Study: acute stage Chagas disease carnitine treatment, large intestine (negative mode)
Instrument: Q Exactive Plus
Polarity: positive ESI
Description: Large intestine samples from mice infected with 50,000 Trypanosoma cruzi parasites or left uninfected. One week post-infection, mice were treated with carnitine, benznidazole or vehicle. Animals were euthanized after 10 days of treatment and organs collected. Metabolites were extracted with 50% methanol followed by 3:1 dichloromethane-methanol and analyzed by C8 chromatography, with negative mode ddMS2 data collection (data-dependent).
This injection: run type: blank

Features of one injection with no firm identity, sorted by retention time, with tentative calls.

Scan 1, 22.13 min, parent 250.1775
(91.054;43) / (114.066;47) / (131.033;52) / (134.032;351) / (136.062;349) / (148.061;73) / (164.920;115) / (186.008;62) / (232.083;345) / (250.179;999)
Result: Low-mass fragments fit 148.061 C5H10NO4+, 136.062 C5H6N5+. Often a marker: 136.062 (protonated adenine); isomers are possible. No confident formula. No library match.

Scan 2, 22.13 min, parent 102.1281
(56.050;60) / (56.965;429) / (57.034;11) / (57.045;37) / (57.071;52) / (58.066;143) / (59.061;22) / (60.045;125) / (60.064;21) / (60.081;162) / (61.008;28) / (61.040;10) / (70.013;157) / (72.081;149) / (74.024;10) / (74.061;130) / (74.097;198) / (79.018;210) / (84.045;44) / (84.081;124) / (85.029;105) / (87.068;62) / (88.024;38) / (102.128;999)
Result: Neutral losses: C2H4 to 74.097, C3H6 to 60.081, C2H7N to 57.071. Low-mass fragments fit 74.097 C4H12N+. No confident formula. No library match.

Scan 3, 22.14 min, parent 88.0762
(53.039;24) C4H5+ / (58.066;100) C3H8N+ / (60.045;22) C2H6NO+ / (60.081;39) C3H10N+ / (70.066;314) C4H8N+ / (71.013;16) / (71.050;40) C4H7O+ / (71.061;11) / (71.086;23) / (88.076;999) precursor
Result: Likely formula C4H9NO ([M+H]+, ion C4H10NO+).
Candidates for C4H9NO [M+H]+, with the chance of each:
2-methylazetidin-2-ol, CC1(O)CCN1 0.07
3-aminobut-3-en-2-ol, C=C(N)C(C)O 0.05
1-imino-2-methylpropan-2-ol, CC(C)(O)C=N 0.03
not listed 0.85

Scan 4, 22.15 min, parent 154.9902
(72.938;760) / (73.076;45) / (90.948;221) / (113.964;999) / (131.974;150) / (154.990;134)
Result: Reads as inorganic or metal-containing ion.

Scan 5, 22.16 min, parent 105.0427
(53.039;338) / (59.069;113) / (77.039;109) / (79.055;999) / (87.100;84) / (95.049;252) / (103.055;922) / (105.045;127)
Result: No confident formula. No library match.

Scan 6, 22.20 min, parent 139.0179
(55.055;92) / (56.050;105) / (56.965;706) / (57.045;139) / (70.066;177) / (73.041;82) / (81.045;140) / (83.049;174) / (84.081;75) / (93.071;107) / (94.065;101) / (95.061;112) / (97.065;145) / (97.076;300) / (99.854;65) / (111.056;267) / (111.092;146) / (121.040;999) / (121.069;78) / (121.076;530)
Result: No confident formula. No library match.

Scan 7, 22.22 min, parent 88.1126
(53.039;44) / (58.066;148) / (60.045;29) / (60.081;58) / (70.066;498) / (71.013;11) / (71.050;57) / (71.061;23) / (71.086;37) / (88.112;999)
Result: Likely formula C5H13N ([M+H]+, ion C5H14N+).

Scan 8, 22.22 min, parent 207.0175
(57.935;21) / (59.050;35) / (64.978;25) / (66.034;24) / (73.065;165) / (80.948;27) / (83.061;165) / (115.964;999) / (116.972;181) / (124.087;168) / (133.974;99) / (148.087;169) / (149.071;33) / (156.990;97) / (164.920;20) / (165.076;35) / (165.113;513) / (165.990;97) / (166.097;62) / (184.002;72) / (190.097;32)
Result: Low-mass fragments fit 83.061 C4H7N2+. No confident formula. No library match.

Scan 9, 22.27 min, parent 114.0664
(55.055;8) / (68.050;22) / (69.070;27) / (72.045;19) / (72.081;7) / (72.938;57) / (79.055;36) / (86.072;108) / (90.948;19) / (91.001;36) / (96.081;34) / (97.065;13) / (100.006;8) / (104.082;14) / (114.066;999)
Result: Tentatively Creatinine, CN1CC(=O)NC1=N or a related isomer (C4H7N3O, [M+H]+).

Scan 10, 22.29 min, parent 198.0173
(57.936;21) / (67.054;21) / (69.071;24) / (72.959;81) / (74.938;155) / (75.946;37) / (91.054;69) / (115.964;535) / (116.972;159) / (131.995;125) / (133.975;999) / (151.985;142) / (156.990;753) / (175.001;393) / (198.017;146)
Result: Reads as inorganic or metal-containing ion.

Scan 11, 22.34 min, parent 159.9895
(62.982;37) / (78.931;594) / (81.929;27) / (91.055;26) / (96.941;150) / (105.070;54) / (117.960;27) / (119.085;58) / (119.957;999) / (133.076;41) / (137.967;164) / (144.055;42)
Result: Reads as inorganic or metal-containing ion.

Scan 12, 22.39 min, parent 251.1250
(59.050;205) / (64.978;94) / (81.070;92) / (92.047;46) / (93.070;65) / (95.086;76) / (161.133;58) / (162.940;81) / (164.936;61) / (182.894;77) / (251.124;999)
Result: Low-mass fragments fit 95.086 C7H11+, 93.070 C7H9+, 81.070 C6H9+. No confident formula. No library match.

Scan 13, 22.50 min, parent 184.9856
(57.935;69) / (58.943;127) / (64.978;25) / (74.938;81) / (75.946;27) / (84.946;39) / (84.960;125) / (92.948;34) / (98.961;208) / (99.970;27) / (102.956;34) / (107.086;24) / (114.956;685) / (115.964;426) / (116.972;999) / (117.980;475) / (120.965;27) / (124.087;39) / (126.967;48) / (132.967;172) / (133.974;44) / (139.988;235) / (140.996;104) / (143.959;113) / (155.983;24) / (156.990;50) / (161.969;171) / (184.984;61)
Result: Reads as inorganic or metal-containing ion.

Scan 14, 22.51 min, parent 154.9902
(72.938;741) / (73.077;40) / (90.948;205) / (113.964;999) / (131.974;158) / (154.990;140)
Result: Reads as inorganic or metal-containing ion.

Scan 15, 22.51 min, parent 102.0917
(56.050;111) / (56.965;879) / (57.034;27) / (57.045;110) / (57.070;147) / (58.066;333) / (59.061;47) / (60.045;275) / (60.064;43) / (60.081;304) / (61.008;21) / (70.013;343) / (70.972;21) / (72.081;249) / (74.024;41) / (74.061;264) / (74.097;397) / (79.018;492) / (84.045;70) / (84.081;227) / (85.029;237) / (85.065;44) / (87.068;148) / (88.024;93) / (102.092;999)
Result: Neutral losses: CO to 74.097, C2H4 to 74.061, C2H2O to 60.081, C3H6 to 60.045. Low-mass fragments fit 84.081 C5H10N+, 74.097 C4H12N+, 72.081 C4H10N+. Often a marker: 84.081 (lysine or pipecolate immonium); isomers are possible. No confident formula. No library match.

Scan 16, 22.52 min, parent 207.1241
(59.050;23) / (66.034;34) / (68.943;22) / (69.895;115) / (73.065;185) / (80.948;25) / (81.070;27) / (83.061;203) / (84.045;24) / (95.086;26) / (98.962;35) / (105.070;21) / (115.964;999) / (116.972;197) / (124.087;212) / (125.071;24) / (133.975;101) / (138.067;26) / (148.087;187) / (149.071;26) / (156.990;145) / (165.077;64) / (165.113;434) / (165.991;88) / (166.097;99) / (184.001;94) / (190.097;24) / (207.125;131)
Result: Tentative composition C10H15N4O+. Much of the strong signal is not assigned to this ion.

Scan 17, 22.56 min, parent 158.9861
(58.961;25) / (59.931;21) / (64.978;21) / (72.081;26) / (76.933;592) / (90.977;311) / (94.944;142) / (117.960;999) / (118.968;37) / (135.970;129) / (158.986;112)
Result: Reads as inorganic or metal-containing ion.

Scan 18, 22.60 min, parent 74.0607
(56.050;699) C3H6N+ / (57.034;290) C3H5O+ / (57.045;126) / (57.070;20) / (70.066;19) / (74.061;999) precursor
Result: Tentative composition C3H8NO+.
Candidates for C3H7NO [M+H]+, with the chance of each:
2-aminoprop-2-en-1-ol, C=C(N)CO 0.09
N-Methylacetamide, CNC(C)=O 0.08
Propanamide, CCC(N)=O 0.07
Aminoacetone, CC(=O)CN 0.06
3-aminoprop-2-en-1-ol, NC=CCO 0.06
not listed 0.64

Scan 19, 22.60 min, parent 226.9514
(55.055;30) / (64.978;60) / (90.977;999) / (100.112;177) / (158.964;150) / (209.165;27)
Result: Likely salt cluster ion: C3H3O6Na4+.
